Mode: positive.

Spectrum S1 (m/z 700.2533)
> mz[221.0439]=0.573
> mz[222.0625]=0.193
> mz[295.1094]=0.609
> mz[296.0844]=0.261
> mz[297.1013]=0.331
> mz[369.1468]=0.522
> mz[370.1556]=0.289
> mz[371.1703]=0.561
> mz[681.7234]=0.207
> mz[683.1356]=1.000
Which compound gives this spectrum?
Likely siloxane background ion. A better scan would help confirm this. Estimated probability 0.93. Eluted at 63.9 min.

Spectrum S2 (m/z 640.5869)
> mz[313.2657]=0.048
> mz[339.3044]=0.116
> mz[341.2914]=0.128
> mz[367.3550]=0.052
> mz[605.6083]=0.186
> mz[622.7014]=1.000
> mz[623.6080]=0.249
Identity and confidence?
Ion formula probably C39H78NO5+. Some main peaks are unassigned, so the spectrum may be mixed. Eluted at 63.5 min.

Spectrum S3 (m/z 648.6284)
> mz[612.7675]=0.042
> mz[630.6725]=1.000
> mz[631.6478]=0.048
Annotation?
Ion formula C42H82NO3+; adduct and structure open. A better scan would help confirm this. Some main peaks are unassigned, so the spectrum may be mixed. Eluted at 63.8 min.

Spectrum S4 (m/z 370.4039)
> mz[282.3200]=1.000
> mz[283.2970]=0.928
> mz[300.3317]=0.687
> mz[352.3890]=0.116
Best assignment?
Ion formula C24H52NO+; adduct and structure open. A better scan would help confirm this. Eluted at 63.9 min.

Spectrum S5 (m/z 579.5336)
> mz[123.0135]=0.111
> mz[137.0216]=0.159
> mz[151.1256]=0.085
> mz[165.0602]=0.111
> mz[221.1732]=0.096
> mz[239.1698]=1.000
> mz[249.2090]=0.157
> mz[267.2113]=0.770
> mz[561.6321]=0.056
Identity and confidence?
Ion formula C37H71O4+; adduct and structure open. A better scan would help confirm this. Eluted at 63.4 min.

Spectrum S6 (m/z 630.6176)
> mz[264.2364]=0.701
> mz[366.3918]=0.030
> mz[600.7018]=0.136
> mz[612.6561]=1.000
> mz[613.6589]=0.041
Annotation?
Ion formula C42H80NO2+; adduct and structure open. A better scan would help confirm this. Some main peaks are unassigned, so the spectrum may be mixed. Eluted at 64.0 min.

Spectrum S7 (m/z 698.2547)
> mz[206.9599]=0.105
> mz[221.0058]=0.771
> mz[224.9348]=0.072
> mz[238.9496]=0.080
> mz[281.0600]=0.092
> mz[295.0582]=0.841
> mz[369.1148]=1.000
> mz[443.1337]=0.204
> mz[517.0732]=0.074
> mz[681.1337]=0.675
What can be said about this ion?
Likely siloxane background ion. A better scan would help confirm this. Estimated probability 0.93. Eluted at 63.9 min.

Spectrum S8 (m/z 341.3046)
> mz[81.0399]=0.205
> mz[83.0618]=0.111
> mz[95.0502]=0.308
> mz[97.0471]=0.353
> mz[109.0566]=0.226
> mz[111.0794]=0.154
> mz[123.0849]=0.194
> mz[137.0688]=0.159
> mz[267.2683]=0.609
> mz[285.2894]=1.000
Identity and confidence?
Ion formula probably C21H41O3+. Eluted at 63.6 min.

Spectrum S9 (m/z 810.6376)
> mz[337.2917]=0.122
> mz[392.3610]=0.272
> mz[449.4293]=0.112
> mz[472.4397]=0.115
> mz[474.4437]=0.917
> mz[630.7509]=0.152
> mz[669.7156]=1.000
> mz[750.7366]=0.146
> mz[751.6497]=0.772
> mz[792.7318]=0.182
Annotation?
Ion formula probably C47H89NO7P+. Another ion of the same compound would help confirm this. Eluted at 64.0 min.

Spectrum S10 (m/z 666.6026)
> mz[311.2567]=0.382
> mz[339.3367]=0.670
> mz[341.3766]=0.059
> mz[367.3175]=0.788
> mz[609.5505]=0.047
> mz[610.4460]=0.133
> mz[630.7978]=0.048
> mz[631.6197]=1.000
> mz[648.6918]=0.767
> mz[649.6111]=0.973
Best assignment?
Ion formula probably C41H80NO5+. Some main peaks are unassigned, so the spectrum may be mixed. Eluted at 63.7 min.

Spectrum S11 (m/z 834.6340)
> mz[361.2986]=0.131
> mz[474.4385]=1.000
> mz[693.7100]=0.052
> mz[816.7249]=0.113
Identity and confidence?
Ion formula probably C49H89NO7P+. A better scan would help confirm this. Eluted at 63.4 min.

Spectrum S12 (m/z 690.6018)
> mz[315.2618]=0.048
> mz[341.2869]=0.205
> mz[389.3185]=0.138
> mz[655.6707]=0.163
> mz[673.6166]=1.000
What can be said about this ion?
Likely inorganic or metal-containing ion. A better scan would help confirm this. Estimated probability 0.78. Eluted at 63.3 min.

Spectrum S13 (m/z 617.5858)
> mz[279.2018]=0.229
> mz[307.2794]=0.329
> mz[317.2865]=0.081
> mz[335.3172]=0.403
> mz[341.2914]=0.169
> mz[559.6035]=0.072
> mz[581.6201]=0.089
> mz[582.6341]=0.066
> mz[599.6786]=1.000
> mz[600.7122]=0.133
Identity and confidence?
Ion formula probably C41H77O3+. A better scan would help confirm this. Some main peaks are unassigned, so the spectrum may be mixed. Eluted at 63.3 min.

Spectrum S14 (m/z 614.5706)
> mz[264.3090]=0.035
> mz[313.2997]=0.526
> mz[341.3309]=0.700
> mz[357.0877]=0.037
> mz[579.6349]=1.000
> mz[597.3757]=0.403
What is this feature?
Ion formula probably C37H76NO5+. A better scan would help confirm this. Some main peaks are unassigned, so the spectrum may be mixed. Eluted at 63.4 min.

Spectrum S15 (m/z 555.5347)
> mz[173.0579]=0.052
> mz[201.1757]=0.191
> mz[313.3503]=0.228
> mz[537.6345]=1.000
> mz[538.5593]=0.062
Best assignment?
Ion formula probably C35H71O4+. A better scan would help confirm this. Some main peaks are unassigned, so the spectrum may be mixed. Eluted at 63.4 min.

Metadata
Sample origin: Homo sapiens
Instrument: LTQ Orbitrap Velos
Preparation in this study: MPLEx chloroform/methanol extraction; lipid (organic) phase dried and analysed by LC-MS/MS in positive mode on an LTQ Orbitrap Velos.
Material: Calu-3 2B4 cells
Treatment: MERS-CoV delta16 mutant infection
Method: lipidomics, positive mode
Time: 0 hours
Data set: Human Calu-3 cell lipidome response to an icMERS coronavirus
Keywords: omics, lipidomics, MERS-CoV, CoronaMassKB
